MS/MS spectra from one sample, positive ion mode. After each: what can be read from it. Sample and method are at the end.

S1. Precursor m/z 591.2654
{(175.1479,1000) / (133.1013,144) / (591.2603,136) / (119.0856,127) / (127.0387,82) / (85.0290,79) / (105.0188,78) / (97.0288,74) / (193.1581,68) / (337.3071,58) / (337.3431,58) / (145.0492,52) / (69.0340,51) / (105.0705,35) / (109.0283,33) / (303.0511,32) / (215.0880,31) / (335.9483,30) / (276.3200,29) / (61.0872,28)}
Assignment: Main product ions: 175.1479 C13H19+, 133.1013 C10H13+, 119.0856 C9H11+. Best ion formula, uncertain: C27H43O14+. Confidence 0.80. Elutes at 4.8 min.

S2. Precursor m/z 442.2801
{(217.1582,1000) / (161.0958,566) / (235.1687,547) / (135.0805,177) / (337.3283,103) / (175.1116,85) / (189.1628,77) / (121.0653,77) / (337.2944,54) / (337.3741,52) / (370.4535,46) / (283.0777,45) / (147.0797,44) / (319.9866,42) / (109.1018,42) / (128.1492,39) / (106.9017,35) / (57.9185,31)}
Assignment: Fragment formulas: 217.1582 C15H21O+, 161.0958 C11H13O+. C23H40NO7+; most likely C23H36O7 as [M+NH4]+. No structure assigned. Confidence 0.70. Elutes at 4.9 min.

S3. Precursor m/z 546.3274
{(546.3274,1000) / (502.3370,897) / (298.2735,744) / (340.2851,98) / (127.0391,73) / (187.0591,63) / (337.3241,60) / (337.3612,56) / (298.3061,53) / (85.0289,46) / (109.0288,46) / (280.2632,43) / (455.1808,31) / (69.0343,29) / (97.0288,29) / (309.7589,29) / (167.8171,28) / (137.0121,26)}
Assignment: Mass differences fit CO2 to 502.3370. Small ions: 127.0391 C6H7O3+, 109.0288 C6H5O2+, 85.0289 C4H5O2+. Tentative formulas, best first: C27H48NO10+ (64% of fragment height). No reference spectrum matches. Elutes at 4.9 min.

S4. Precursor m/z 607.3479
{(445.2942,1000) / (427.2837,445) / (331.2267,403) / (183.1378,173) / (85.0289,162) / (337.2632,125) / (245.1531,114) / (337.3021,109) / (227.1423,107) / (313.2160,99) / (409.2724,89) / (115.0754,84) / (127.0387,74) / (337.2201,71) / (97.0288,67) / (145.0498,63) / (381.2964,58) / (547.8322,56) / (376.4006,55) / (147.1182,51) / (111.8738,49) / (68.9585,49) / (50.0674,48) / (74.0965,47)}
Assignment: Mass differences fit C6H10O5 to 445.2942, C6H12O6 to 427.2837. Fragment formulas: 445.2942 C27H41O5+, 427.2837 C27H39O4+, 331.2267 C21H31O3+, 245.1531 C16H21O2+, 183.1378 C11H19O2+, 85.0289 C4H5O2+. C33H51O10+; most likely C33H50O10 as [M+H]+. No structure assigned. Confidence 0.85. Elutes at 4.6 min.

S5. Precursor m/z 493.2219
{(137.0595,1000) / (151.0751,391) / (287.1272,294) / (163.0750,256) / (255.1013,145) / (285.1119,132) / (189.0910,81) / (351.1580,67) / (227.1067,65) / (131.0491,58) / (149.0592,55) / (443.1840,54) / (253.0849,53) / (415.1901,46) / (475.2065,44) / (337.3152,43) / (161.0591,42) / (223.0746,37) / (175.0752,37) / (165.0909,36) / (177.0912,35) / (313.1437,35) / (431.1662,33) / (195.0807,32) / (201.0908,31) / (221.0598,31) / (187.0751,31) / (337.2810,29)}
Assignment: Main product ions: 287.1272 C17H19O4+, 151.0751 C9H11O2+, 137.0595 C8H9O2+. Best ion formula, uncertain: C29H33O7+. Confidence 0.81. Elutes at 4.4 min.

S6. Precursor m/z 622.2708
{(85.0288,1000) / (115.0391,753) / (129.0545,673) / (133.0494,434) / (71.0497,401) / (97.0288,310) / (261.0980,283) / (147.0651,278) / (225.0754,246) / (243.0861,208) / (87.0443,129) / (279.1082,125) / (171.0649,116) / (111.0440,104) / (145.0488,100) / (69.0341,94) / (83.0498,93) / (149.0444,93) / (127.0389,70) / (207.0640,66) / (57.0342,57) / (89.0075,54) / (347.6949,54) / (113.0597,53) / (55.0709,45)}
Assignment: Fragment formulas: 129.0545 C6H9O3+, 115.0391 C5H7O3+, 85.0288 C4H5O2+. C27H44NO15+; most likely C27H40O15 as [M+NH4]+. No structure assigned. Confidence 0.82. Elutes at 4.7 min.

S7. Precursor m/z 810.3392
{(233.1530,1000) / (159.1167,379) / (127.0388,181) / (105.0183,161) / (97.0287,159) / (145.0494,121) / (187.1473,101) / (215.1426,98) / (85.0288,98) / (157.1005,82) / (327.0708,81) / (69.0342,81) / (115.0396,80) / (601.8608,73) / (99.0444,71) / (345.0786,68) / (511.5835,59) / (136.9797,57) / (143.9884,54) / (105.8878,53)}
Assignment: Best ion formula, uncertain: C35H56NO20+. Confidence 0.79. Elutes at 4.9 min.

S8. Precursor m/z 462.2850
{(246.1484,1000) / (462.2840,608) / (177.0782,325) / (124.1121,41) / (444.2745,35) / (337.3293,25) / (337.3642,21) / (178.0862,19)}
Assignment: Tentative formulas, best first: C26H40NO6+ (87% of fragment height). The first would be C26H39NO6 as [M+H]+. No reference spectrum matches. Elutes at 5.1 min.

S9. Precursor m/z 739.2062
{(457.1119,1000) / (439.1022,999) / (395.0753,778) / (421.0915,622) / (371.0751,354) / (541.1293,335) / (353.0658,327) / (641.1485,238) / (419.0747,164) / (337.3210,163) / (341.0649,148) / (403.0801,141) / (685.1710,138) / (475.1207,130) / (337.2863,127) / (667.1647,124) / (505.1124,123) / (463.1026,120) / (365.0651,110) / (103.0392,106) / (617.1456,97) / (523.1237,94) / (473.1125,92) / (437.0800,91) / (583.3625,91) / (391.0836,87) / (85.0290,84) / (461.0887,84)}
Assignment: Best ion formula, uncertain: C31H40NaO19+. Confidence 0.57. Elutes at 4.4 min.

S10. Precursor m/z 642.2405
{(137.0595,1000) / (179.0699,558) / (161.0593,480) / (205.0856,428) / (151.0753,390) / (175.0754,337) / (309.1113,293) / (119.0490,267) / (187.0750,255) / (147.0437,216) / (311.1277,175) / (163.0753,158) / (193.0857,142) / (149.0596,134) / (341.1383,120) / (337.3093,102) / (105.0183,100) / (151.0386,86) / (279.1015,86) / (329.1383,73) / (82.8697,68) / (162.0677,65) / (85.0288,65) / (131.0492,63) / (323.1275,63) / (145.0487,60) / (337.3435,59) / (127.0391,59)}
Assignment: C29H40NO15+; most likely C29H36O15 as [M+NH4]+. No structure assigned. Confidence 0.90. Elutes at 4.3 min.
Ranked candidates for C29H36O15 [M+NH4]+: COc1cc(C(OC2OC(COC(=O)CC(=O)O)C(O)C(O)C2O)C(CO)Oc2ccc(C=CCO)cc2OC)ccc1O (in silico): 11% | other: 89%

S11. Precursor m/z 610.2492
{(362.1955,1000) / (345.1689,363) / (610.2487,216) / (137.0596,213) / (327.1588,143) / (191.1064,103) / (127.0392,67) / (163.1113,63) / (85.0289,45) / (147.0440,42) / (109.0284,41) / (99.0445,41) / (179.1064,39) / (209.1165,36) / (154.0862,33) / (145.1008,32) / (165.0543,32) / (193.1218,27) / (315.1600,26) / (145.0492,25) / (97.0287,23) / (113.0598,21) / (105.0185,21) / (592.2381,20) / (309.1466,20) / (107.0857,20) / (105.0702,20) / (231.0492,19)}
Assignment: Best ion formula, uncertain: C29H40NO13+. Confidence 0.61. Elutes at 4.3 min.

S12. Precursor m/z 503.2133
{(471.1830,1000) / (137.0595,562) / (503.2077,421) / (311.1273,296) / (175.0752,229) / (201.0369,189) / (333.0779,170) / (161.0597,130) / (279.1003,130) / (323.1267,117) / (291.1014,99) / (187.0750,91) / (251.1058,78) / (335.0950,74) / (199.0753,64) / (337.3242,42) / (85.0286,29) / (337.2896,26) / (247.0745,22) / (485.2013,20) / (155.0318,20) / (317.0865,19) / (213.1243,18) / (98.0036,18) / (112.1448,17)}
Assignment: Best ion formula, uncertain: C23H35O12+. This scan alone may not settle the call. Elutes at 4.4 min.

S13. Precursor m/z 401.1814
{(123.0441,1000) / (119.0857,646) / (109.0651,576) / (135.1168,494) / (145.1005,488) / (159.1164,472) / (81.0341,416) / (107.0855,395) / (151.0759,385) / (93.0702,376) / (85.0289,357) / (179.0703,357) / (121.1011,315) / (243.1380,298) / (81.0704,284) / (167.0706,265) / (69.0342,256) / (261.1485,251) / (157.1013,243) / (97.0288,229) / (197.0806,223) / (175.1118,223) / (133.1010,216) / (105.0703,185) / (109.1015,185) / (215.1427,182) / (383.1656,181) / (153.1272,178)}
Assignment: C19H29O9+; most likely C19H28O9 as [M+H]+. No structure assigned. Confidence 0.83. Elutes at 4.6 min.

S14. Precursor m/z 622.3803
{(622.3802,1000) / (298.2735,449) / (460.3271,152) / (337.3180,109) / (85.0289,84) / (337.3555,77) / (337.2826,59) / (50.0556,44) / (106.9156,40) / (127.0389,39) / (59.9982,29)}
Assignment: Mass differences fit C6H10O5 to 460.3271, C12H20O10 to 298.2735. Small ions: 127.0389 C6H7O3+, 85.0289 C4H5O2+. No formula scored well. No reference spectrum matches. Elutes at 4.6 min.

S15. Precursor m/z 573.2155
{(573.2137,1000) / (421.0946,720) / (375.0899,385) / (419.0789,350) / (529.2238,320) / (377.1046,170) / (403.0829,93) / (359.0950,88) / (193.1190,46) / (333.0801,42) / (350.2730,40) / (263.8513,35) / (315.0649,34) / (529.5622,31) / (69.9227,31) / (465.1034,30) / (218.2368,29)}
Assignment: Mass differences fit CO2 to 529.2238. C24H38NaO14+; most likely C24H38O14 as [M+Na]+. No structure assigned. This scan alone may not settle the call. Confidence 0.77. Elutes at 4.5 min.

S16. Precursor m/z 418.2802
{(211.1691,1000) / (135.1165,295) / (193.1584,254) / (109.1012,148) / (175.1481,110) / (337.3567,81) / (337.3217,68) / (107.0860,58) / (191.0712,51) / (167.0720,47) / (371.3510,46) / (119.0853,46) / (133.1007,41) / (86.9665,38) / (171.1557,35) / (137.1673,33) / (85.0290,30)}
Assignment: C21H40NO7+; most likely C21H36O7 as [M+NH4]+. No structure assigned. Confidence 0.85. Elutes at 4.8 min.

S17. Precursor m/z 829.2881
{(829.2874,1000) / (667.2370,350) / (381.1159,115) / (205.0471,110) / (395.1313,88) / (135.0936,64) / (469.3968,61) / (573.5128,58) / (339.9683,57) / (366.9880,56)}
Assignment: Mass differences fit C6H10O5 to 667.2370. C39H50NaO18+; most likely C39H50O18 as [M+Na]+. No structure assigned. Likely class: Lignan glycosides. This scan alone may not settle the call. Confidence 0.90. Elutes at 5.0 min.
Ranked candidates for C39H50O18 [M+Na]+: COc1cc(C(OC2OC(CO)C(O)C(O)C2O)C(CO)Oc2c(OC)cc(C3OCC4C(c5cc(OC)c(O)c(OC)c5)OCC34)cc2OC)cc(OC)c1O (in silico): 10% | other: 90%

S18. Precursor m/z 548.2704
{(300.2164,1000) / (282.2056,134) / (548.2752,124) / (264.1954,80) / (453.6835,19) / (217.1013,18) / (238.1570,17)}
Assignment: Best ion formula, uncertain: C25H42NO12+. This scan alone may not settle the call. Confidence 0.69. Elutes at 4.5 min.

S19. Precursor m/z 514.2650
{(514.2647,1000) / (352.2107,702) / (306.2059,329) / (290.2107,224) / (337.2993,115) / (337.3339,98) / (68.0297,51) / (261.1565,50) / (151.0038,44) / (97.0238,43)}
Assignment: Mass differences fit C6H10O5 to 352.2107. Best ion formula, uncertain: C23H41NNaO10+. Another ion of the same compound would help confirm this. Confidence 0.66. Elutes at 4.5 min.

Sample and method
Source: Monstera deliciosa
MS platform: Orbitrap Fusion
Study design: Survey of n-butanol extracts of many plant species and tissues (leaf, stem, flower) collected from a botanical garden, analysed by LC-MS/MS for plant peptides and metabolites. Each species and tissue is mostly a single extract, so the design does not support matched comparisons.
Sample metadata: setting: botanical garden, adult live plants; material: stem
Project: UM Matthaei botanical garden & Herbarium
